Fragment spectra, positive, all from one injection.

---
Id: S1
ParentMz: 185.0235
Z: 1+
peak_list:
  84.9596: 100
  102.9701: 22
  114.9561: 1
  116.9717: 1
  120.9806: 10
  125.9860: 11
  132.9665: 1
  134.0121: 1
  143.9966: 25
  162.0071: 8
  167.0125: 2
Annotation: Reads as calcium adduct ion (CaC5H9N2O3+). RT 15.0 min.

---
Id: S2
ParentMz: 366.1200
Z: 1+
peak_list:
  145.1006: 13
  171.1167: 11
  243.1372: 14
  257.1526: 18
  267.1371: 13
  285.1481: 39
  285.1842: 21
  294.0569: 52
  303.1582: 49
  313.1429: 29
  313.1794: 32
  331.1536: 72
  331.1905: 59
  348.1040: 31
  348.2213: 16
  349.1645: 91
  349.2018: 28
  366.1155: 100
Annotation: By mass alone: 171.1167 C13H15+, 145.1006 C11H13+. RT 6.9 min.

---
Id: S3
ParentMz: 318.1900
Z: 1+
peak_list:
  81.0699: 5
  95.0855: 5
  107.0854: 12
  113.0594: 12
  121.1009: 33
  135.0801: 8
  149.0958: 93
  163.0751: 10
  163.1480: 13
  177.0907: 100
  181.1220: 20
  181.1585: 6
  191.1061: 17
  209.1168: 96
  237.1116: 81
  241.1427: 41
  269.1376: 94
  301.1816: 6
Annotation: C15H28NO6+; most likely C15H24O6 as [M+NH4]+. No structure assigned. RT 9.4 min.
Assigned peaks: 269.1376 C14H21O5+ (loss of CH7NO) | 241.1427 C13H21O4+ (loss of C2H7NO2) | 237.1116 C13H17O4+ (loss of C2H11NO2) | 209.1168 C12H17O3+ (loss of C3H11NO3) | 191.1061 C12H15O2+ (loss of C3H13NO4) | 181.1585 C12H21O+ (loss of C3H7NO5) | 181.1220 C11H17O2+ (loss of C4H11NO4) | 163.1480 C12H19+ (loss of C3H9NO6) | 163.0751 C10H11O2+ (loss of C5H17NO4) | 149.0958 C10H13O+ (loss of C5H15NO5) | 135.0801 C9H11O+ (loss of C6H17NO5) | 121.1009 C9H13+ (loss of C6H15NO6) | 113.0594 C6H9O2+ | 107.0854 C8H11+ | 95.0855 C7H11+ | 81.0699 C6H9+

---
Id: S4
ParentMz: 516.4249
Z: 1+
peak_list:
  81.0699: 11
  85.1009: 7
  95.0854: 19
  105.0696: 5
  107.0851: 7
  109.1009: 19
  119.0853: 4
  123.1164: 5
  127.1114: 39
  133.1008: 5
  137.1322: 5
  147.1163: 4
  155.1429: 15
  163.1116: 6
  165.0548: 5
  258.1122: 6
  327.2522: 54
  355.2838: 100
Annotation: C29H58NO6+; most likely C29H54O6 as [M+NH4]+. No structure assigned. Likely class: Glycerolipids. RT 11.1 min.
Assigned peaks: 355.2838 C21H39O4+ (loss of C8H19NO2) | 327.2522 C19H35O4+ (loss of C10H23NO2) | 165.0548 C9H9O3+ | 163.1116 C11H15O+ | 155.1429 C10H19O+ | 137.1322 C10H17+ | 133.1008 C10H13+ | 127.1114 C8H15O+ | 123.1164 C9H15+ | 119.0853 C9H11+ | 109.1009 C8H13+ | 107.0851 C8H11+ | 105.0696 C8H9+ | 95.0854 C7H11+ | 85.1009 C6H13+ | 81.0699 C6H9+

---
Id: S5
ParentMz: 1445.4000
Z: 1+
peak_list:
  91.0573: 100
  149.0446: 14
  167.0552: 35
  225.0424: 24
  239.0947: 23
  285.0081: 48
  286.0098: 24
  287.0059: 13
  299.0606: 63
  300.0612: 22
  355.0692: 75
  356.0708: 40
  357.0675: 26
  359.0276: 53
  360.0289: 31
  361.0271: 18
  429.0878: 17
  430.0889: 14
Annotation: Reads as siloxane background ion. RT 12.0 min.

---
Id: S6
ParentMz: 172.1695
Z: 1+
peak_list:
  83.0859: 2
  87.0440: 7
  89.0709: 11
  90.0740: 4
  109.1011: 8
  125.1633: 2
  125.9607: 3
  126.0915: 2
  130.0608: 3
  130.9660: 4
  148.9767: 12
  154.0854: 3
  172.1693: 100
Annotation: Tentative composition C10H22NO+. RT 8.1 min.

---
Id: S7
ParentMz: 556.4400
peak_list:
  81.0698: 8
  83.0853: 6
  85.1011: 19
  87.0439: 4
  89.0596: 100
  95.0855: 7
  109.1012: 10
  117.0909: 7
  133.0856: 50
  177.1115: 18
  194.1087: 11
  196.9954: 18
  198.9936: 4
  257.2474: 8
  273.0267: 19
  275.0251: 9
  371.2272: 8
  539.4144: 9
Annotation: C28H62NO9+; most likely C28H58O9 as [M+NH4]+. No structure assigned. RT 11.4 min.
Assigned peaks: 539.4144 C28H59O9+ (loss of NH3) | 371.2272 C16H35O9+ (loss of C12H27N) | 257.2474 C16H33O2+ | 194.1087 C15H14+• | 177.1115 C8H17O4+ | 133.0856 C6H13O3+ | 117.0909 C6H13O2+ | 109.1012 C8H13+ | 95.0855 C7H11+ | 89.0596 C4H9O2+ | 87.0439 C4H7O2+ | 85.1011 C6H13+ | 83.0853 C6H11+ | 81.0698 C6H9+
Possible structures for C28H58O9 [M+NH4]+ (probability): Octaethylene glycol monododecyl ether, CCCCCCCCCCCCOCCOCCOCCOCCOCCOCCOCCOCCO: 0.50 | other: 0.50

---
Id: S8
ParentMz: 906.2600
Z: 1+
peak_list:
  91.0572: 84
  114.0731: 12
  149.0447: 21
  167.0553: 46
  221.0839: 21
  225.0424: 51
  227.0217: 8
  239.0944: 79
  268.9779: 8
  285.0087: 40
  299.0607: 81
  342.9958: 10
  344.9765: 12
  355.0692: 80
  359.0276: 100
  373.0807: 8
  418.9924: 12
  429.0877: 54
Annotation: Reads as siloxane background ion. RT 11.2 min.
